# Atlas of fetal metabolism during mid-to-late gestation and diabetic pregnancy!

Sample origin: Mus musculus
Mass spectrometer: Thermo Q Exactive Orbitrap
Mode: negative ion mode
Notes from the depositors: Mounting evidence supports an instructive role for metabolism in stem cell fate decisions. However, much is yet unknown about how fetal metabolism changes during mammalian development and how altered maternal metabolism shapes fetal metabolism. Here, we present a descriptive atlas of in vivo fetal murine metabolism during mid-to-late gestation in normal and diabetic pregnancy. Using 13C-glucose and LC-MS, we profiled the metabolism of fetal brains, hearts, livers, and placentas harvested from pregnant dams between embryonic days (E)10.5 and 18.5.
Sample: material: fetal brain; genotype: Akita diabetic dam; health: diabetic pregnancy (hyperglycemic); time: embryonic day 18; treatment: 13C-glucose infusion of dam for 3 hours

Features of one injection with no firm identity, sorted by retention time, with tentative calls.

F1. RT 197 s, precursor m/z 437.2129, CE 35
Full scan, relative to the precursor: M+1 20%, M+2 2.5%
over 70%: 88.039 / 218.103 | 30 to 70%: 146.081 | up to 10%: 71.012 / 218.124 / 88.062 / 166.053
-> Ion formula C18H33N2O10-; adduct and structure open.

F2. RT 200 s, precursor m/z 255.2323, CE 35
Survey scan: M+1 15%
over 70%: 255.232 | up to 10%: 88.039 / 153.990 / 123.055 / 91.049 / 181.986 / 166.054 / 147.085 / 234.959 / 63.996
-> Best ion formula, uncertain: C16H31O2-.

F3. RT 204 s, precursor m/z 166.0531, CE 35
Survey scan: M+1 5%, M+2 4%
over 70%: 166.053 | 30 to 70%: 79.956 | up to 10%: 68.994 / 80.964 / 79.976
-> Likely inorganic or metal-containing ion. A better scan would help confirm this.

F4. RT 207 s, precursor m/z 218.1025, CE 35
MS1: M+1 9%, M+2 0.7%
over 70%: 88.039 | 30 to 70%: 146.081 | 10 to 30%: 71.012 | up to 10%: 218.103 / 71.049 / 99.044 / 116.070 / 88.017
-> Ion formula C9H16NO5-; adduct and structure open.

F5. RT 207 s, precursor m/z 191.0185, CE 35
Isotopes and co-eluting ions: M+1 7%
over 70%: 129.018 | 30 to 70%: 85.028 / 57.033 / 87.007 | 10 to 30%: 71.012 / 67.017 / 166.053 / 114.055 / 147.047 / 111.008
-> Ion formula C6H7O7-; adduct and structure open.

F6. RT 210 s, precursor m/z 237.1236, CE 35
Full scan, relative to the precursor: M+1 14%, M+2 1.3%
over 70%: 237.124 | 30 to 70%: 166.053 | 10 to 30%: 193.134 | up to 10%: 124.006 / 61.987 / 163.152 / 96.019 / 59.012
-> Best ion formula, uncertain: C12H17N2O3-. A better scan would help confirm this.

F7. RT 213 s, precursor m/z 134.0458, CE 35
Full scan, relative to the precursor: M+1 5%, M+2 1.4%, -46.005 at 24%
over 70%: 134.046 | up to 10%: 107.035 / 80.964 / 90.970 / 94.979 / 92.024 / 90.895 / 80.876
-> Mass differences fit HCN to 107.035. Low-mass fragments fit 107.035 C3H7O4-.

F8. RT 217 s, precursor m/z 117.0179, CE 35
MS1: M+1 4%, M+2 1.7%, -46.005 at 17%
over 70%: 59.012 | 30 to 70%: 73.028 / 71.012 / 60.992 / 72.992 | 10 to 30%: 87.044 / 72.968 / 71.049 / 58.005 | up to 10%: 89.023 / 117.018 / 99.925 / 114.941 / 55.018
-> Mass differences fit CO2 to 73.028, CH2O2 to 71.012.

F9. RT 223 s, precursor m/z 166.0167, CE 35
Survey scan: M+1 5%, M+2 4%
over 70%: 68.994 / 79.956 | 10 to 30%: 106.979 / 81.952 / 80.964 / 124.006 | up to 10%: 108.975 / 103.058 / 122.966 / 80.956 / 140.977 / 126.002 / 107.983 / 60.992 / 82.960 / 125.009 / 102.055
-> Likely inorganic or metal-containing ion.

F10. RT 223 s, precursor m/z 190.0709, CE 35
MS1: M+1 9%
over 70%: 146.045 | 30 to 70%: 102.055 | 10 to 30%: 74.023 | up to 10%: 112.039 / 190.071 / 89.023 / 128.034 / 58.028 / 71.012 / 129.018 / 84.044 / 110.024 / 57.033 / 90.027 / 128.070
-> Best ion formula, uncertain: C7H12NO5-. This spectrum alone may not be enough to confirm it.

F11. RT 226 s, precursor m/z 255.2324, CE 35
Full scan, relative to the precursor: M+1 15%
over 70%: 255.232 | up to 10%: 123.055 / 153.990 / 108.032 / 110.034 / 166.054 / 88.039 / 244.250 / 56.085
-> Likely formula C16H32O2 ([M-H]-, ion C16H31O2-).

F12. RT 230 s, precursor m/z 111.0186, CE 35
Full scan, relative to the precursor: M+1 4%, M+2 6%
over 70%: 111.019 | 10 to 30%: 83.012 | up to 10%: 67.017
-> Likely inorganic or metal-containing ion. A better scan would help confirm this.

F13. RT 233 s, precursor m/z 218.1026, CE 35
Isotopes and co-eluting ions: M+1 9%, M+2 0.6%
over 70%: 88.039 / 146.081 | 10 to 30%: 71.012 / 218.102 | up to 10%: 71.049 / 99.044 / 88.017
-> C9H17NO5, seen as [M-H]-; assigned to pantothenic acid, CC(C)(CO)C(O)C(=O)NCCC(=O)O.

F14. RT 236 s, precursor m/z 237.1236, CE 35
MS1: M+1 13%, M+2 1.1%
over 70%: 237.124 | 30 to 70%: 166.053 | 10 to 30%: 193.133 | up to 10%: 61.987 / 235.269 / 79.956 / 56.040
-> Best ion formula, uncertain: C12H17N2O3-. A better scan would help confirm this.

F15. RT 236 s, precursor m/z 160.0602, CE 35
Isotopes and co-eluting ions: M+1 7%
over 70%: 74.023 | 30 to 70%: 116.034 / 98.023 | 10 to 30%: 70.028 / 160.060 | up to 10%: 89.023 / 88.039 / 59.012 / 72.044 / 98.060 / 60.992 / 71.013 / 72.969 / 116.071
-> Likely N-acetyl-threonine, CC(=O)NC(C(=O)O)C(C)O (C6H11NO4, [M-H]-).
